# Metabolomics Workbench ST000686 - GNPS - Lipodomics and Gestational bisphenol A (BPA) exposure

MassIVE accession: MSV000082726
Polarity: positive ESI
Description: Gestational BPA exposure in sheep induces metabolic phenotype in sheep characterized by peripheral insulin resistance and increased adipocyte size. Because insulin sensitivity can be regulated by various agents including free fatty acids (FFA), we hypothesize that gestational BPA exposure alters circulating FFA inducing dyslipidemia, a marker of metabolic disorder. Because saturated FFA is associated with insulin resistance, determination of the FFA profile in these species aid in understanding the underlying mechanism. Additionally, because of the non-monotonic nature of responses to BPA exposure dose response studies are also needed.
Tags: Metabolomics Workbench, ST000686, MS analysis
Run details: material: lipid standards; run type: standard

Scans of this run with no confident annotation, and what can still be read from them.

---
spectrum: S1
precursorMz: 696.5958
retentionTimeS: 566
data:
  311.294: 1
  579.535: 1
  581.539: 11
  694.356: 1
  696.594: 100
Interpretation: Reads as inorganic or metal-containing ion. This scan alone may not settle the call. (p = 0.60)

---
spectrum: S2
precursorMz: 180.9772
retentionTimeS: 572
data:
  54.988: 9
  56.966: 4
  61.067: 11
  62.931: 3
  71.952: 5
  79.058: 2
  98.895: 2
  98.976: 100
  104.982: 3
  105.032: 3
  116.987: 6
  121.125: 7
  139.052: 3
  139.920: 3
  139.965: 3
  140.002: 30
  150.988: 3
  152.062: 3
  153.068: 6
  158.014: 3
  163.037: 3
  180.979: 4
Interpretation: Reads as inorganic or metal-containing ion. (p = 0.80)

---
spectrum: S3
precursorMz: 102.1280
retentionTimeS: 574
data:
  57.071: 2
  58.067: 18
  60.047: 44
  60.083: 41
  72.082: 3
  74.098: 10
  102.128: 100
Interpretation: Tentative composition C6H16N+.

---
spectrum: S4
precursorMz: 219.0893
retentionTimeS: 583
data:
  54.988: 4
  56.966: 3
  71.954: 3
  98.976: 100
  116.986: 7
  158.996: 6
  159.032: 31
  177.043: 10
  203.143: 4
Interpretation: Reads as metal adduct ion. (p = 0.71)

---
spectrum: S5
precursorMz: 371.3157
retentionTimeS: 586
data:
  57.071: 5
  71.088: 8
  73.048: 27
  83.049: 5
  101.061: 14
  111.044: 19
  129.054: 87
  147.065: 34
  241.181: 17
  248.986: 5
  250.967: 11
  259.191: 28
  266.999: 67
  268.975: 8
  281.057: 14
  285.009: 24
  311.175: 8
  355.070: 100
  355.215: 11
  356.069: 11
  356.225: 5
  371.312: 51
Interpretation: Ion formula C22H43O4+; adduct and structure open.

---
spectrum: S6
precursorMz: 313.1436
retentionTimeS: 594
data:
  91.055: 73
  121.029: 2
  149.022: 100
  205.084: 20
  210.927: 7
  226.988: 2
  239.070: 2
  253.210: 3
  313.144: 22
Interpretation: [M+H]+ of C19H20O4; probably Benzyl butyl phthalate, CCCCOC(=O)c1ccccc1C(=O)OCc1ccccc1 or a near isomer. Class: Benzene and substituted derivatives. (p = 0.90).
Possible structures for C19H20O4 [M+H]+ (probability): Benzyl butyl phthalate, CCCCOC(=O)c1ccccc1C(=O)OCc1ccccc1 (0.90) | other (0.10)
Fragment ions: 313.144 C19H21O4+ precursor | 205.084 C12H13O3+ | 149.022 C8H5O3+ | 91.055 C7H7+

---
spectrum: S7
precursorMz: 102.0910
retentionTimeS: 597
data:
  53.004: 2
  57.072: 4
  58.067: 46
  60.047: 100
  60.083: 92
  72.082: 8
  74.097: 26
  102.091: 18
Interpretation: Tentative composition C5H12NO+.

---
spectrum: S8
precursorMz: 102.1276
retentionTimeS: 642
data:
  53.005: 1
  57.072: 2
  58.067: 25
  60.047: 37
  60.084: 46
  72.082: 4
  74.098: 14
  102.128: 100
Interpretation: Tentative composition C6H16N+.

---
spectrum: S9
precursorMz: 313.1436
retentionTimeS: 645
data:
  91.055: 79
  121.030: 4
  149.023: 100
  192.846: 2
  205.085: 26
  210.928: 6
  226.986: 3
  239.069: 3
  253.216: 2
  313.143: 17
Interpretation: [M+H]+ of C19H20O4; probably Benzyl butyl phthalate, CCCCOC(=O)c1ccccc1C(=O)OCc1ccccc1 or a near isomer. Class: Benzene and substituted derivatives. (p = 0.90).
Possible structures for C19H20O4 [M+H]+ (probability): Benzyl butyl phthalate, CCCCOC(=O)c1ccccc1C(=O)OCc1ccccc1 (0.90) | other (0.10)
Fragment ions: 313.143 C19H21O4+ precursor | 205.085 C12H13O3+ | 149.023 C8H5O3+ | 91.055 C7H7+

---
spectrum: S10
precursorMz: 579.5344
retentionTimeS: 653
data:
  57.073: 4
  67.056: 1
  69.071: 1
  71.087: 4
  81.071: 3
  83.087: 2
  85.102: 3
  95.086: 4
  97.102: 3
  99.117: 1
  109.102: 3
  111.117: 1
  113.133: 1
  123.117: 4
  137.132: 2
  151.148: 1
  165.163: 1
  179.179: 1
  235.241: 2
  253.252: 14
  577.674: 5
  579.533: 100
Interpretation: Tentative composition C37H71O4+.
Fragment ions: 579.533 C37H71O4+ precursor | 253.252 C17H33O+ | 235.241 C17H31+ | 179.179 C13H23+ | 165.163 C12H21+ | 151.148 C11H19+ | 137.132 C10H17+ | 123.117 C9H15+ | 113.133 C8H17+ | 111.117 C8H15+ | 109.102 C8H13+ | 99.117 C7H15+ | 97.102 C7H13+ | 95.086 C7H11+ | 85.102 C6H13+ | 83.087 C6H11+ | 81.071 C6H9+

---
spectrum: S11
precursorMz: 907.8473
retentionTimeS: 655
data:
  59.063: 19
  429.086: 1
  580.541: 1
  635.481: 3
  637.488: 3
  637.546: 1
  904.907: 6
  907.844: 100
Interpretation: Tentative composition C57H112NO6+. The selected precursor is its M+1 isotope peak.

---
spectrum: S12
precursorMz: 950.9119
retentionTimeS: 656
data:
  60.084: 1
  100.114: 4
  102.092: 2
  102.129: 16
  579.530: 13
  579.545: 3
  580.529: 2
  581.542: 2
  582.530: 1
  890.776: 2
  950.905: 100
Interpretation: Tentative composition C60H120NO6+. (p = 0.77).
Fragment ions: 950.905 C60H120NO6+ precursor | 580.529 C36H70NO4+ | 579.530 C37H71O4+

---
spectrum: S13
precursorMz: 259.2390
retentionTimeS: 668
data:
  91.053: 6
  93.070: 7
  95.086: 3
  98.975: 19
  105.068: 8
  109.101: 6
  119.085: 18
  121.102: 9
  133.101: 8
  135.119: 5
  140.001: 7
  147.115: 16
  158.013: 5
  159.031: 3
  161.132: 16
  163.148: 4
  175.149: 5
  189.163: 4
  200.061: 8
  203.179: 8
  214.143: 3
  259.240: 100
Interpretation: Tentative composition C19H31+. (p = 0.65).
Possible structures for C19H32O [M+H-H2O]+ (probability): CCCC=CCC=CCC=CC=CC(O)CCCCC (in silico) (0.07) | CCC=CCC=CC=CC(O)CC=CCCCCCC (in silico) (0.04) | CCCC=CCC=CC=CC(O)CC=CCCCCC (in silico) (0.03) | other (0.86)
Fragment ions: 259.240 C19H31+ precursor | 203.179 C15H23+ (loss of C4H8) | 189.163 C14H21+ (loss of C5H10) | 175.149 C13H19+ (loss of C6H12) | 163.148 C12H19+ (loss of C7H12) | 161.132 C12H17+ (loss of C7H14) | 147.115 C11H15+ | 133.101 C10H13+ | 121.102 C9H13+ | 119.085 C9H11+ | 109.101 C8H13+ | 105.068 C8H9+ | 95.086 C7H11+ | 93.070 C7H9+ | 91.053 C7H7+

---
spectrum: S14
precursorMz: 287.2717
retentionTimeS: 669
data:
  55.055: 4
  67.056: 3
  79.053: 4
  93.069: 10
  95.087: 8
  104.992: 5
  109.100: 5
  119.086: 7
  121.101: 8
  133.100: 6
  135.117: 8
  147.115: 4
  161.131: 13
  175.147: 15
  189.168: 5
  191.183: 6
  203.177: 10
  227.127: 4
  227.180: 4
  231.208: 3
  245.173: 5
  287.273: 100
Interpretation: Tentative composition C21H35+. (p = 0.81).
Fragment ions: 287.273 C21H35+ precursor | 231.208 C17H27+ (loss of C4H8) | 203.177 C15H23+ (loss of C6H12) | 175.147 C13H19+ | 161.131 C12H17+ | 147.115 C11H15+ | 135.117 C10H15+ | 133.100 C10H13+ | 121.101 C9H13+ | 119.086 C9H11+ | 109.100 C8H13+ | 95.087 C7H11+ | 93.069 C7H9+ | 79.053 C6H7+ | 55.055 C4H7+

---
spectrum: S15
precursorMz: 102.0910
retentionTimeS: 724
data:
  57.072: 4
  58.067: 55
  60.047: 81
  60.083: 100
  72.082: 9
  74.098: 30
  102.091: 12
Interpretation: Tentative composition C5H12NO+.
